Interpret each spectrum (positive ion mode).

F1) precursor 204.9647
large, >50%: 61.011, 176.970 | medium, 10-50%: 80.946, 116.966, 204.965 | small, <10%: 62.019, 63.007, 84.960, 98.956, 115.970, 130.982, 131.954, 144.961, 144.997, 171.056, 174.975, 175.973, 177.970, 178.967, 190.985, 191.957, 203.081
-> Likely inorganic or metal-containing ion. Estimated probability 0.80. RT = 0.6 min

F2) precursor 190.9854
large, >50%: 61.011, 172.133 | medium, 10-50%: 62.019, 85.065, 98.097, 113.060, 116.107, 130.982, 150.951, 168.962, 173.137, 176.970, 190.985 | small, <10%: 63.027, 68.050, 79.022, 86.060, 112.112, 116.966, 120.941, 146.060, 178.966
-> Likely inorganic or metal-containing ion. A better scan would help confirm this. Estimated probability 0.78. RT = 0.6 min

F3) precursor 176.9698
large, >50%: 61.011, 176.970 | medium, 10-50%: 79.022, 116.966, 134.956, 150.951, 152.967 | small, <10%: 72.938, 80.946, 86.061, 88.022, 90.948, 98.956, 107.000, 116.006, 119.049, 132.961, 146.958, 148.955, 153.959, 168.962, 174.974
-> Likely inorganic or metal-containing ion. Estimated probability 0.80. RT = 0.6 min

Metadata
Instrument: Q Exactive HF
Preparation in this study: Commercial natural product pool at 5 ug/mL; Q Exactive HF LC-MS/MS in DDA mode with varied acquisition parameters.
This injection: material: commercial natural products pool; method: DDA, isolation window setting 4; dose: 5 ug/mL
Dataset: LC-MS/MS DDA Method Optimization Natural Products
Keywords: Natural compounds, Parameters, DDA
